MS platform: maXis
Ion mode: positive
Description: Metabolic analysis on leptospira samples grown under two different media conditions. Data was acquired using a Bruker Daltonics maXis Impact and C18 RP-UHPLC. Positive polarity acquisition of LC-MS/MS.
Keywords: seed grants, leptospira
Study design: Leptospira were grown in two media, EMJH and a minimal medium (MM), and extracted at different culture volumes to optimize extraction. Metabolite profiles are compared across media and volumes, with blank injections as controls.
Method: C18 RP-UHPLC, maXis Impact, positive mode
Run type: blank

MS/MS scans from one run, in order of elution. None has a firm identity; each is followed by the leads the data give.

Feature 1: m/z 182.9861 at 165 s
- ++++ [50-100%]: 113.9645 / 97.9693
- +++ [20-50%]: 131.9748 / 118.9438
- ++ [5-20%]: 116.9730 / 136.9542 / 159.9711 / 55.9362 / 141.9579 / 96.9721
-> Likely inorganic or metal-containing ion.

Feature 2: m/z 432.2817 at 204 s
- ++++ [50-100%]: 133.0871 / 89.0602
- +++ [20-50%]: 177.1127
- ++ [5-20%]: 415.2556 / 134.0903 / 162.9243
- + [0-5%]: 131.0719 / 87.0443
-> [M+NH4]+ of C18H38O10, probably Nonaethylene glycol, OCCOCCOCCOCCOCCOCCOCCOCCOCCO. Class: Organooxygen compounds.
Assigned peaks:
  m/z 415.2556 C18H39O10+ (NH3 lost)
  m/z 177.1127 C8H17O4+ from *CCOCCOCCOCCO
  m/z 133.0871 C6H13O3+ from *CCOCCOCCO
  m/z 131.0719 C6H11O3+
  m/z 89.0602 C4H9O2+ from *CCOCCO
  m/z 87.0443 C4H7O2+
Possible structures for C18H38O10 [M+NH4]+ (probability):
  Nonaethylene glycol, OCCOCCOCCOCCOCCOCCOCCOCCOCCO (0.87)
  not listed (0.13)

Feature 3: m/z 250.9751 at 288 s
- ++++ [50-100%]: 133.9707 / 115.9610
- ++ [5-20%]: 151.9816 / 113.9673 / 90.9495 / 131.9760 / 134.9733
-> Likely inorganic or metal-containing ion.

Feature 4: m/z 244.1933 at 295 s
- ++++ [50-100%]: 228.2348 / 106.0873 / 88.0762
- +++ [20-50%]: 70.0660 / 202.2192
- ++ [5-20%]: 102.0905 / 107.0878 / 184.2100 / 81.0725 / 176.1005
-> Tentative composition C13H26NO3+.
Assigned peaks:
  m/z 106.0873 C4H12NO2+ (C9H14O lost)
  m/z 102.0905 C5H12NO+ (C8H14O2 lost)
  m/z 88.0762 C4H10NO+ (C9H16O2 lost)
  m/z 70.0660 C4H8N+ (C9H18O3 lost)

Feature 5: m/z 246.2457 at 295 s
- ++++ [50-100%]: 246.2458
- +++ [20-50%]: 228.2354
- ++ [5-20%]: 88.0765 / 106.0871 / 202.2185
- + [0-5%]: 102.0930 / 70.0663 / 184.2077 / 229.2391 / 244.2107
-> Ion formula C14H32NO2+; adduct and structure open.
Assigned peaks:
  m/z 246.2458 C14H32NO2+ (precursor)
  m/z 202.2185 C12H28NO+ (C2H4O lost)
  m/z 184.2077 C12H26N+ (C2H6O2 lost)

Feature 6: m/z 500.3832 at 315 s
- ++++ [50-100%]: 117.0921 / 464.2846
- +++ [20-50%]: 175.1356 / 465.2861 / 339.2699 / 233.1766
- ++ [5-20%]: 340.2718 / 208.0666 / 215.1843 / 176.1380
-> Ion formula C24H54NO9+; adduct and structure open. This scan alone may not settle the call.

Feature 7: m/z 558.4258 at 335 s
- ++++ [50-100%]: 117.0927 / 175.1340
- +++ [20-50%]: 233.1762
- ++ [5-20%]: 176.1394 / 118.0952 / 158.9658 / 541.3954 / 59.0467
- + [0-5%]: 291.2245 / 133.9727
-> Tentatively PPG (9), CC(O)COC(C)COC(C)COC(C)COC(C)COC(C)COC(C)COC(C)COC(C)CO or a related isomer (C27H56O10, [M+NH4]+).
Assigned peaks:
  m/z 541.3954 C27H57O10+ (NH3 lost)
  m/z 233.1762 C12H25O4+
  m/z 175.1340 C9H19O3+
  m/z 117.0927 C6H13O2+
Possible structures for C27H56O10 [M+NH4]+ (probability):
  PPG (9), CC(O)COC(C)COC(C)COC(C)COC(C)COC(C)COC(C)COC(C)COC(C)CO (0.47)
  not listed (0.53)

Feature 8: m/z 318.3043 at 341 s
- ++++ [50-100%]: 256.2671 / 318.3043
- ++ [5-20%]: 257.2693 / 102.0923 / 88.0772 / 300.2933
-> Tentative composition C18H40NO3+.

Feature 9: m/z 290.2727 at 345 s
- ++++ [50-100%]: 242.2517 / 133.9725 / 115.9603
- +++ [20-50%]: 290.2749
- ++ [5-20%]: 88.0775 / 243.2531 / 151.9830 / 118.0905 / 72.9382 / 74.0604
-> Tentative composition C16H36NO3+. This ion alone may not settle the call. Much of the strong signal is not assigned to this ion.

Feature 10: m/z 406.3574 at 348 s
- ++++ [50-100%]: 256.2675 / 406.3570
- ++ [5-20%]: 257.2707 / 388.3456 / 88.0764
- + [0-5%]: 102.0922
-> Ion formula C22H48NO5+; adduct and structure open. Much of the strong signal is not assigned to this ion.

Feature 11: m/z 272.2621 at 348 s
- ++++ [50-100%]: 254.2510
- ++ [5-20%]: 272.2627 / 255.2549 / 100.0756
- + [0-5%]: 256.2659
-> Likely formula C16H33NO2 ([M+H]+, ion C16H34NO2+).
Assigned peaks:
  m/z 254.2510 C16H32NO+ (H2O lost)
  m/z 100.0756 C5H10NO+ (C11H24O lost)
Possible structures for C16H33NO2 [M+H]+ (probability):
  CCCCCCCCCCCCN1CCOC(O)C1 (in silico) (0.11)
  not listed (0.89)

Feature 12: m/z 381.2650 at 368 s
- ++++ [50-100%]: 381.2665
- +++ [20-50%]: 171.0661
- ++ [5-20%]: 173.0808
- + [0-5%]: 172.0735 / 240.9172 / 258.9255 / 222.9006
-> Likely formula C20H38O5 ([M+Na]+, ion C20H38NaO5+). This ion alone may not settle the call.
Assigned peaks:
  m/z 173.0808 C8H13O4+
  m/z 171.0661 C8H11O4+

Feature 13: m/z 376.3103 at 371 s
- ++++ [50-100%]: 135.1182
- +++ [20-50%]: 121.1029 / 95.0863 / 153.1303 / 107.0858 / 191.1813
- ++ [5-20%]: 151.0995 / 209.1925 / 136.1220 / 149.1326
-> Likely formula C20H38O5 ([M+NH4]+, ion C20H42NO5+).
Assigned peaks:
  m/z 191.1813 C14H23+ (C6H19NO5 lost)
  m/z 149.1326 C11H17+
  m/z 135.1182 C10H15+
  m/z 121.1029 C9H13+
  m/z 107.0858 C8H11+
  m/z 95.0863 C7H11+

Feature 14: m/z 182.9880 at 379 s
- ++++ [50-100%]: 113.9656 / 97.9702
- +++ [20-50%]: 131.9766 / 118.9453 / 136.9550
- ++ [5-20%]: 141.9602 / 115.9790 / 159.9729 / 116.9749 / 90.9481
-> Likely inorganic or metal-containing ion.

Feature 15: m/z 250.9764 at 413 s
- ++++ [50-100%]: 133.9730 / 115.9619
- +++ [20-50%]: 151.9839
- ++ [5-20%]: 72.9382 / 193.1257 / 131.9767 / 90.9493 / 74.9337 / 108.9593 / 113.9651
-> Likely inorganic or metal-containing ion.
